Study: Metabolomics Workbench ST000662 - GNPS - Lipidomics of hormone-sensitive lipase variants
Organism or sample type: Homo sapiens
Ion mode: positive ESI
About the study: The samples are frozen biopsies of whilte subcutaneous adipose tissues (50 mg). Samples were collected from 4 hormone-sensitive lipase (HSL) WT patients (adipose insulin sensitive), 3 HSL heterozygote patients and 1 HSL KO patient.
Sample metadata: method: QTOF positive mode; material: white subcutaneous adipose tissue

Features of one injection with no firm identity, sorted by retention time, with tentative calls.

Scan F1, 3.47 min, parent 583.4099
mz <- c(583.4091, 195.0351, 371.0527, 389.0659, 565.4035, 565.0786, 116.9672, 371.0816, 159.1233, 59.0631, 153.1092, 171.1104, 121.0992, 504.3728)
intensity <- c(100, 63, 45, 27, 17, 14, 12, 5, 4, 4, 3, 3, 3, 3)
Mass differences fit H2O to 565.4035. Fragments with one fitting formula: 159.1233 C6H15N4O+.

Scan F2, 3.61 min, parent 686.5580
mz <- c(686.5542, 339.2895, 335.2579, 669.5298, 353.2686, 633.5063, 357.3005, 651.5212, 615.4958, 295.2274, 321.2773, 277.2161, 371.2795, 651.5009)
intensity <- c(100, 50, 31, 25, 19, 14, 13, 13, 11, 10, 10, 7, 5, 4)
Formula candidates: C39H76NO8+ (score 0.73, explains 91%). If C39H76NO8+: fragment formulas: 669.5298 C39H73O8+, 651.5212 C39H71O7+, 633.5063 C39H69O6+, 615.4958 C39H67O5+, 371.2795 C21H39O5+, 357.3005 C21H41O4+, 353.2686 C21H37O4+, 339.2895 C21H39O3+, 335.2579 C21H35O3+, 321.2773 C21H37O2+, 295.2274 C18H31O3+, 277.2161 C18H29O2+. Mass differences fit H2O + NH3 to 651.5212.

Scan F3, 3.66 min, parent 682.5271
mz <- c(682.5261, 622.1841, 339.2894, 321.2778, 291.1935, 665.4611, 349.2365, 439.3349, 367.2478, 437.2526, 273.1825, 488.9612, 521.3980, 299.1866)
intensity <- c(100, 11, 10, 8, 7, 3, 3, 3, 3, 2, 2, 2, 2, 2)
No annotation.

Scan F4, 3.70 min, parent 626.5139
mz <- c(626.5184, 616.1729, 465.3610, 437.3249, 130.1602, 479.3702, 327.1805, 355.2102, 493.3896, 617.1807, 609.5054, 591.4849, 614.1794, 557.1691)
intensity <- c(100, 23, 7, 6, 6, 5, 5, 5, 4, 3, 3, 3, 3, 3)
Fragments with one fitting formula: 130.1602 C8H20N+.

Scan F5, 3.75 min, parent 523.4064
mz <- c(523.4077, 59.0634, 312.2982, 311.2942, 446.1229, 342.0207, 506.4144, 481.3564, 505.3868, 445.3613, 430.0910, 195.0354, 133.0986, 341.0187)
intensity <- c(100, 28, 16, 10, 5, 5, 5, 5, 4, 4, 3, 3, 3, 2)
Mass differences fit C6H6 to 445.3613.

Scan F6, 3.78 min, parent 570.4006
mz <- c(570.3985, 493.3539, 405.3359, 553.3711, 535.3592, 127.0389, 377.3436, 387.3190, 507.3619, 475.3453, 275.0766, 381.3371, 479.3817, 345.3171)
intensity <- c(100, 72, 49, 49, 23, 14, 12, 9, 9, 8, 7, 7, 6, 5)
Ion formula probably C32H52N5O4+.
Assigned peaks: 570.3985: C32H52N5O4+ (precursor); 493.3539: C30H45N4O2+ loss of C2H7NO2; 475.3453: C30H43N4O+ loss of C2H9NO3; 405.3359: C26H45O3+ loss of C6H7N5O; 381.3371: C24H45O3+ loss of C8H7N5O; 377.3436: C25H45O2+ loss of C7H7N5O2; 345.3171: C24H41O+; 275.0766: C12H11N4O4+; 127.0389: C6H7O3+

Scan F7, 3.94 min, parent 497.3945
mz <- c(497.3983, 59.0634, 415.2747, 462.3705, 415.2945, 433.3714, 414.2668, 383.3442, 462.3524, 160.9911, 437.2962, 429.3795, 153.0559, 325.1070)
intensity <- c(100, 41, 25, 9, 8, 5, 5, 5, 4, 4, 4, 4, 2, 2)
Composition C28H53N2O5+; not identified further. This ion alone may not settle the call.

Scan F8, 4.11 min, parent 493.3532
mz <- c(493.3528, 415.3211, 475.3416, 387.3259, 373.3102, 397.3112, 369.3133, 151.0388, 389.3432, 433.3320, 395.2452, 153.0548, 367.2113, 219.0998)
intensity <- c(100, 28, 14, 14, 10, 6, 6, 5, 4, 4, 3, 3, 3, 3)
Formula candidates: C29H49O6+ (score 0.88, explains 96%). If C29H49O6+: assigned ions: 475.3416 C29H47O5+, 433.3320 C27H45O4+, 415.3211 C27H43O3+, 397.3112 C27H41O2+, 395.2452 C22H35O6+, 389.3432 C26H45O2+, 387.3259 C26H43O2+, 373.3102 C25H41O2+, 369.3133 C26H41O+, 367.2113 C20H31O6+, 153.0548 C8H9O3+, 151.0388 C8H7O3+. Mass differences fit C2H4O2 to 433.3320.

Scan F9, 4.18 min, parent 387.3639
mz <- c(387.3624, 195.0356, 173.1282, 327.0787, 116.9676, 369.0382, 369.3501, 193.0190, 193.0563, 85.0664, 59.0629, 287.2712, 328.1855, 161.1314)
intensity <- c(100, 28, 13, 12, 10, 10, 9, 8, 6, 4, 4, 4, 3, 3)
No confident match or formula.

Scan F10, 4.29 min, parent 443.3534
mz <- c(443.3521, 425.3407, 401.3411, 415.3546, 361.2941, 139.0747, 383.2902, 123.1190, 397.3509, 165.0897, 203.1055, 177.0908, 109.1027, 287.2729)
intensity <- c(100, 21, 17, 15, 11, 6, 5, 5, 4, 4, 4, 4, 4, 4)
Ion formula probably C29H47O3+. This scan alone may not settle the call.

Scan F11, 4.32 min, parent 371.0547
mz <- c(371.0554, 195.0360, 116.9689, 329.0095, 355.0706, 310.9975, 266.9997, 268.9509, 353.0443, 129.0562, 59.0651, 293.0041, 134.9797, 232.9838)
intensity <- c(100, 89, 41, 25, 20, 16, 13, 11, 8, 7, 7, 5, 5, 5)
Likely metal adduct ion. This scan alone may not settle the call.

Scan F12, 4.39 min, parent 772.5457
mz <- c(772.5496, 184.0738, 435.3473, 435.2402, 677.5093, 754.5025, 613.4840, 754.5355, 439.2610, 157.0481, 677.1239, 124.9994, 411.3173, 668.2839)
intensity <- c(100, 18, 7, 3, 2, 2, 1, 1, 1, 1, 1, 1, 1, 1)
Likely the lipid PC 34:3;O (C42H78NO9P, [M+H]+).
Assigned peaks: 772.5496: C42H79NO9P+ (precursor); 754.5355: C42H77NO8P+ loss of H2O; 677.5093: C37H74O8P+ loss of C5H5NO; 439.2610: C24H40O5P+; 435.3473: C27H47O4+; 184.0738: C5H15NO4P+; 124.9994: C2H6O4P+

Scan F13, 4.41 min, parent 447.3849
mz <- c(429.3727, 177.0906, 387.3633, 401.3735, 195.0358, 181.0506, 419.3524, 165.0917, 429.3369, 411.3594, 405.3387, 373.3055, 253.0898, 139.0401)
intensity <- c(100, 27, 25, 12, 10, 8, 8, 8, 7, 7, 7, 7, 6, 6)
Ion C29H51O3+, likely [M+H]+ of C29H50O3; structure open.
Assigned peaks: 429.3727: C29H49O2+ loss of H2O; 419.3524: C27H47O3+ loss of C2H4; 405.3387: C26H45O3+ loss of C3H6; 387.3633: C27H47O+ loss of C2H4O2; 177.0906: C11H13O2+; 165.0917: C10H13O2+; 139.0401: C7H7O3+
Chance of each structure for C29H50O3 [M+H]+: Tocopherylquinone, CC1=C(C)C(=O)C(CCC(C)(O)CCCC(C)CCCC(C)CCCC(C)C)=C(C)C1=O, p=0.30; CC1=C(C)C(=O)C2(CCC(C)CCCC(C)CCCC(C)CCCC(C)C)OC2(C)C1=O, p=0.14; CC1=C(C)C2(O)OC(C)(CCCC(C)CCCC(C)CCCC(C)C)CCC2=C(C)C1=O, p=0.11; CC1=C(C)C2=C(CCC(C)(CCCC(C)CCCC(C)CCCC(C)C)O2)C(C)(O)C1=O, p=0.10; CCCCCCCCCCCCCCCCC1(C)CCC2=C(C)C(=O)C(C)=C(C)C2(O)O1, p=0.09; none of these, p=0.26

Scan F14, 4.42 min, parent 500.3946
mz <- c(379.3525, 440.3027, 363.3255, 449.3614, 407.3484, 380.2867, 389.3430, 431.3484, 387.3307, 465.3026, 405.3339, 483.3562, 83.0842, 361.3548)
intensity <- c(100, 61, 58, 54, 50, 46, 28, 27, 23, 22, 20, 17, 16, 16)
Unknown.

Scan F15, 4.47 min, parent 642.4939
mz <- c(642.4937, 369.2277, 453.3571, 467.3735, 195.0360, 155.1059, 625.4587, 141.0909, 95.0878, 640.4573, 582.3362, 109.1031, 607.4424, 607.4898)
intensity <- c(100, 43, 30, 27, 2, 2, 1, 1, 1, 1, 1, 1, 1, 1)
Formula candidates: C36H68NO8+ (score 0.35, explains 75%).

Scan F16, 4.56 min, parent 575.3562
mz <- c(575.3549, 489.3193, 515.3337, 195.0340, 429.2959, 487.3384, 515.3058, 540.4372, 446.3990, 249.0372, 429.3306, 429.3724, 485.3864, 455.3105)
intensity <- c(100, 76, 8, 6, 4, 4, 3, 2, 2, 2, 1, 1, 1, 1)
Ion formula probably C31H52NaO8+.
Assigned peaks: 575.3549: C31H52NaO8+ (precursor); 515.3337: C29H48NaO6+ loss of C2H4O2; 487.3384: C28H48NaO5+ loss of C3H4O3; 429.2959: C25H42NaO4+ loss of C6H10O4

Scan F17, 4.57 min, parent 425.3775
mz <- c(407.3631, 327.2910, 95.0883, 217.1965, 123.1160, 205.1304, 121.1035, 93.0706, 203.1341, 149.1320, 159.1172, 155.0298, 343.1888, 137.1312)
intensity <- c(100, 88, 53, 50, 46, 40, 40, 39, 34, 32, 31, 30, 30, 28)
Composition C30H49O+; not identified further.

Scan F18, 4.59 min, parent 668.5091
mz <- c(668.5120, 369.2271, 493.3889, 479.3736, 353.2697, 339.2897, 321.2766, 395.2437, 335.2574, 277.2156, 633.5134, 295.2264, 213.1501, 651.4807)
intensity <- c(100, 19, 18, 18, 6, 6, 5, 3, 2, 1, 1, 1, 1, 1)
Formula candidates: C38H70NO8+ (score 0.79, explains 83%). If C38H70NO8+: peaks explained: 651.4807 C38H67O8+, 493.3889 C30H53O5+, 479.3736 C29H51O5+, 395.2437 C22H35O6+, 369.2271 C20H33O6+, 353.2697 C21H37O4+, 339.2897 C21H39O3+, 335.2574 C21H35O3+, 295.2264 C18H31O3+, 277.2156 C18H29O2+, 213.1501 C12H21O3+.

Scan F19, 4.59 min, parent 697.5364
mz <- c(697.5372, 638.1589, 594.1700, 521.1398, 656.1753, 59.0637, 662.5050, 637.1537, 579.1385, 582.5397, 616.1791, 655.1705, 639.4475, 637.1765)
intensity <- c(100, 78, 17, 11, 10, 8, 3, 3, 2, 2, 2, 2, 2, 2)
Ion formula probably C39H73N2O8+. This ion alone may not settle the call.

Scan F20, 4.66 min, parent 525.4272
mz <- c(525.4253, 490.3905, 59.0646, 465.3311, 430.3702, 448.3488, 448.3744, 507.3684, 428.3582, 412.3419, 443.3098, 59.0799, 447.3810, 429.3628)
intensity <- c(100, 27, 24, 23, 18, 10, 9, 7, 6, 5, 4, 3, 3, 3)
Mass differences fit H2O + NH3 to 490.3905, C6H6 to 447.3810.

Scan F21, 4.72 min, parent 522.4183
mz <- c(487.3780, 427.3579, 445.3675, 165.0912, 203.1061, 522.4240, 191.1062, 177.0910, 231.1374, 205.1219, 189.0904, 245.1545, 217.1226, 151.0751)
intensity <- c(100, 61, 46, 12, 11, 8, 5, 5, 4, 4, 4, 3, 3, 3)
Ion C31H56NO5+, likely [M+NH4]+ of C31H52O5; structure open. Likely class: Prenol lipids.
Assigned peaks: 487.3780: C31H51O4+ loss of H2O + NH3; 445.3675: C29H49O3+ loss of C2H7NO2; 427.3579: C29H47O2+ loss of C2H9NO3; 231.1374: C15H19O2+; 205.1219: C13H17O2+; 203.1061: C13H15O2+; 191.1062: C12H15O2+; 177.0910: C11H13O2+; 165.0912: C10H13O2+

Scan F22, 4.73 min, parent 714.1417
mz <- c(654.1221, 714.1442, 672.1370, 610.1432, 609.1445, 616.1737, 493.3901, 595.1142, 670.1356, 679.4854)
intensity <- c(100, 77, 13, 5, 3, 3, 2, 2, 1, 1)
Mass differences fit C2H2O to 672.1370, C2H4O2 to 654.1221.

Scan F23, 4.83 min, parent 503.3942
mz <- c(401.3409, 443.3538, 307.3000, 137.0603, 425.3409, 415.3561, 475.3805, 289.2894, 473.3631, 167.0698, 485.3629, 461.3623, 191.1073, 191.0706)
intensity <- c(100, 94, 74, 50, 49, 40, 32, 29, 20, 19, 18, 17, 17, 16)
Formula candidates: C29H51N4O3+ (score 0.08, explains 86%).

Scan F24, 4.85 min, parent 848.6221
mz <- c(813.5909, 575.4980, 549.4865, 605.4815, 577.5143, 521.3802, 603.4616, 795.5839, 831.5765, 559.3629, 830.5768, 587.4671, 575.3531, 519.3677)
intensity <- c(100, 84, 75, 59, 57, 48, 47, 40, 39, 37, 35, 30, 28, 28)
Mass differences fit H2O + NH3 to 813.5909.

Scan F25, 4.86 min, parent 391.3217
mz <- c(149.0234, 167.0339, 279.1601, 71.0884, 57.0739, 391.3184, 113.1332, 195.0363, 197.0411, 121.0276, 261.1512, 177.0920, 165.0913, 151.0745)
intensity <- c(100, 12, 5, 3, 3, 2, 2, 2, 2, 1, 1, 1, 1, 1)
Ion C25H43O3+, likely [M+H]+ of C25H42O3; structure open.

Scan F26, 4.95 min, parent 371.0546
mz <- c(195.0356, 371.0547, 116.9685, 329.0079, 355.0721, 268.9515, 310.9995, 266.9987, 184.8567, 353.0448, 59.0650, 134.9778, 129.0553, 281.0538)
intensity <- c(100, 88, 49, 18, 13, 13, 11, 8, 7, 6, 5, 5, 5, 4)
Likely metal adduct ion. This scan alone may not settle the call.

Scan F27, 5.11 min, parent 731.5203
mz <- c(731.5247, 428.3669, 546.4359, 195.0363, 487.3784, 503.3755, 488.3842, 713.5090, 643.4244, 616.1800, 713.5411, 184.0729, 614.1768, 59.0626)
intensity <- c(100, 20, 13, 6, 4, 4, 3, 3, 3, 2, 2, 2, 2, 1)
Formula candidates: C42H71N2O8+ (score 0.12, explains 77%).

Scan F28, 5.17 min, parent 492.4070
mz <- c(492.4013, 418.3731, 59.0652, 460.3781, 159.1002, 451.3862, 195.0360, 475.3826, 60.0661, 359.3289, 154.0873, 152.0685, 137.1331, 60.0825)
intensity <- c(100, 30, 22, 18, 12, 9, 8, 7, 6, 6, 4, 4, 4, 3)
Mass differences fit NH3 to 475.3826. Fragments with one fitting formula: 154.0873 C8H12NO2+, 137.1331 C10H17+.

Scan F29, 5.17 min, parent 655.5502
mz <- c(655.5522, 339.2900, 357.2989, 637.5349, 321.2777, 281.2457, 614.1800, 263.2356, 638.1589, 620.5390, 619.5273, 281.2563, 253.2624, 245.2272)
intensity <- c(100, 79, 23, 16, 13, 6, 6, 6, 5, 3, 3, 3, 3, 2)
Ion C39H75O7+, likely [M+H]+ of C39H74O7; structure open.
Assigned peaks: 655.5522: C39H75O7+ (precursor); 619.5273: C39H71O5+ loss of 2 H2O; 357.2989: C21H41O4+; 339.2900: C21H39O3+; 321.2777: C21H37O2+; 263.2356: C18H31O+
